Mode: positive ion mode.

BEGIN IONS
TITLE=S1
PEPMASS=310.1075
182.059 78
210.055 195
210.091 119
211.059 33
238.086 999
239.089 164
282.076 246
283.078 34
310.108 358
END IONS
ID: Ion formula probably C18H16NO4+. tR 197 s.
Peaks: 310.108 C18H16NO4+ (precursor); 282.076 C16H12NO4+ (loss of C2H4); 238.086 C15H12NO2+ (loss of C3H4O2); 210.091 C14H12NO+; 210.055 C13H8NO2+; 182.059 C12H8NO+

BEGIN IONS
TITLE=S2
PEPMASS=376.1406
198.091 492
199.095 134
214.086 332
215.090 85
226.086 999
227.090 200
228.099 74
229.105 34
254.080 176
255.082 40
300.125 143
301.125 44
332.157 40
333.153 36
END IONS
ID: C19H22NO7+; most likely C19H21NO7 as [M+H]+. No structure assigned. tR 210 s.
Peaks: 254.080 C15H12NO3+; 226.086 C14H12NO2+; 214.086 C13H12NO2+; 198.091 C13H12NO+

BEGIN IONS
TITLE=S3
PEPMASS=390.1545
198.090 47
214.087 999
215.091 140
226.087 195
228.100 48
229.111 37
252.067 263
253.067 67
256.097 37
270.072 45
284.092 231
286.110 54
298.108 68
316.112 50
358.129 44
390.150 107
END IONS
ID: C20H24NO7+; most likely C20H23NO7 as [M+H]+. No structure assigned. tR 216 s.
Peaks: 390.150 C20H24NO7+ (precursor); 358.129 C19H20NO6+ (loss of CH4O); 284.092 C16H14NO4+; 228.100 C14H14NO2+; 214.087 C13H12NO2+; 198.090 C13H12NO+

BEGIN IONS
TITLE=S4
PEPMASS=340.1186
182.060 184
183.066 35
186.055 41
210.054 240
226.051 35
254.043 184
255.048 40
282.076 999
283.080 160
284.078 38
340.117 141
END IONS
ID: Ion formula probably C19H18NO5+. tR 221 s.
Peaks: 340.117 C19H18NO5+ (precursor); 282.076 C16H12NO4+ (loss of C3H6O); 254.043 C14H8NO4+ (loss of C5H10O); 210.054 C13H8NO2+; 186.055 C11H8NO2+; 182.060 C12H8NO+

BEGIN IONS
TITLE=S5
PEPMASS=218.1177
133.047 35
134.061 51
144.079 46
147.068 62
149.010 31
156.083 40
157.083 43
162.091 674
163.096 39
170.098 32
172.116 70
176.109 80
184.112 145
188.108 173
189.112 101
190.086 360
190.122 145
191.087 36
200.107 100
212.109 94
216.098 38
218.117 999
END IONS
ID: [M+H]+ of C13H15NO2; best candidate, uncertain: O=Cc1cc2c3c(c1O)CCCN3CCC2. A better scan would help confirm this. tR 367 s.
Ranked candidates for C13H15NO2 [M+H]+: O=Cc1cc2c3c(c1O)CCCN3CCC2: 51%; O=CC1(O)CCN2CCCc3cccc1c32: 4%; O=CC1CCN2CCCc3c(O)ccc1c32: 4%; other: 41%
Peaks: 218.117 C13H16NO2+ (precursor); 200.107 C13H14NO+ (loss of H2O); 190.122 C12H16NO+ (loss of CO); 190.086 C11H12NO2+ (loss of C2H4); 162.091 C10H12NO+ (loss of C3H4O)

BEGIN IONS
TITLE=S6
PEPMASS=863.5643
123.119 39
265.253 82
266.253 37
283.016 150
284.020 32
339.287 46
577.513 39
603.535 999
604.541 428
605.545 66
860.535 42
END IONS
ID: C45H84O13P+; most likely C45H83O13P as [M+H]+. No structure assigned. tR 458 s.
Peaks: 603.535 C39H71O4+; 339.287 C21H39O3+; 283.016 C15H8O4P+; 265.253 C18H33O+

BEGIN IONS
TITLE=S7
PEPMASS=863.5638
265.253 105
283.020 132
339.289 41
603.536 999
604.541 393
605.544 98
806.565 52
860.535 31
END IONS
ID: C45H84O13P+; most likely C45H83O13P as [M+H]+. No structure assigned. Likely class: Glycerophospholipids. tR 496 s.
Peaks: 603.536 C39H71O4+; 339.289 C21H39O3+; 283.020 C8H12O9P+; 265.253 C18H33O+

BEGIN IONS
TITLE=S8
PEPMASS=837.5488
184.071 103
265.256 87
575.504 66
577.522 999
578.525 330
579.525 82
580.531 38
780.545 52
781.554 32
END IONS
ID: The ion is C43H82O13P+. tR 500 s.

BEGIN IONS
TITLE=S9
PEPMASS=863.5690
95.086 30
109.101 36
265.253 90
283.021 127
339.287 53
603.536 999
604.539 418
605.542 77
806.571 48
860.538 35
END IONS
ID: C45H84O13P+; most likely C45H83O13P as [M+H]+. No structure assigned. tR 526 s.
Peaks: 603.536 C39H71O4+; 339.287 C21H39O3+; 283.021 C8H12O9P+; 265.253 C18H33O+

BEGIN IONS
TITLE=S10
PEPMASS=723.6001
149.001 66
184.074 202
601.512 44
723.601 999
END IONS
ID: Tentatively the lipid PC O-31:0 (C39H80NO7P, [M+NH4]+). tR 576 s.
Peaks: 723.601 C39H84N2O7P+ (precursor); 184.074 C12H10NO+

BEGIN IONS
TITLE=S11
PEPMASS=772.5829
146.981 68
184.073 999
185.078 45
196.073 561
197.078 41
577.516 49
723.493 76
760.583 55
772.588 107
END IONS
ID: Ion formula probably C43H83NO8P+. tR 579 s.
Peaks: 772.588 C43H83NO8P+ (precursor); 577.516 C37H69O4+; 196.073 C6H15NO4P+; 184.073 C5H15NO4P+

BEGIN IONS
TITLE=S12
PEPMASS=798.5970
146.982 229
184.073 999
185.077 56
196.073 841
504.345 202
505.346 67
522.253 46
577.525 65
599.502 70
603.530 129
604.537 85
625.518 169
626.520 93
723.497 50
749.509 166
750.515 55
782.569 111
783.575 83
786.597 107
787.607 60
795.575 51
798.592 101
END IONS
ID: C45H85NO8P+; most likely C45H84NO8P as [M+H]+. No structure assigned. tR 582 s.
Peaks: 798.592 C45H85NO8P+ (precursor); 782.569 C44H81NO8P+ (loss of CH4); 604.537 C35H75NO4P+; 603.530 C39H71O4+; 599.502 C39H67O4+; 504.345 C26H51NO6P+; 196.073 C6H15NO4P+; 184.073 C5H15NO4P+

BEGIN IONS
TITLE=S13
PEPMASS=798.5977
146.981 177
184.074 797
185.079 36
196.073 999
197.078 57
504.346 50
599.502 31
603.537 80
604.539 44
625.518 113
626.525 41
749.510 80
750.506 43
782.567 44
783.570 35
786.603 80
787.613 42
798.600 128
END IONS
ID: C45H85NO8P+; most likely C45H84NO8P as [M+H]+. No structure assigned. tR 613 s.
Peaks: 798.600 C45H85NO8P+ (precursor); 782.567 C44H81NO8P+ (loss of CH4); 626.525 C37H73NO4P+; 604.539 C35H75NO4P+; 504.346 C26H51NO6P+; 196.073 C6H15NO4P+; 184.074 C5H15NO4P+

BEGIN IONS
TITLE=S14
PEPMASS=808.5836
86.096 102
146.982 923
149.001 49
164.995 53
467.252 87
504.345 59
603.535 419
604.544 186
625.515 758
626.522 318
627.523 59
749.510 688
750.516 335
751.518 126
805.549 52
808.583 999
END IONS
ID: C44H84NNaO8P+; most likely C44H84NO8P as [M+Na]+. No structure assigned. tR 655 s.
Peaks: 808.583 C44H84NNaO8P+ (precursor); 749.510 C41H75NaO8P+ (loss of C3H9N); 603.535 C39H71O4+; 504.345 C26H51NO6P+; 467.252 C23H41NaO6P+; 146.982 C2H5NaO4P+; 86.096 C5H12N+

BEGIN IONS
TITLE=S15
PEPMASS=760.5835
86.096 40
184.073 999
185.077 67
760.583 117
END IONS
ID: C42H83NO8P+; most likely C42H82NO8P as [M+H]+. No structure assigned. Likely class: Glycerophospholipids. tR 700 s.
Peaks: 760.583 C42H83NO8P+ (precursor); 184.073 C5H15NO4P+; 86.096 C5H12N+

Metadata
Instrument: maXis
Preparation in this study: Ethanol extraction of food; C18 reversed-phase UHPLC, Bruker maXis Impact QTOF, positive polarity LC-MS/MS.
Method: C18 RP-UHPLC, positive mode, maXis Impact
Run type: standard
Material: standard mix
Extract: ethanol
Data set: GFOP - Food - Plate23 candy complex
Keywords: Global FoodOmics, GFOP, food, candy, complex foods, metabolome
Repository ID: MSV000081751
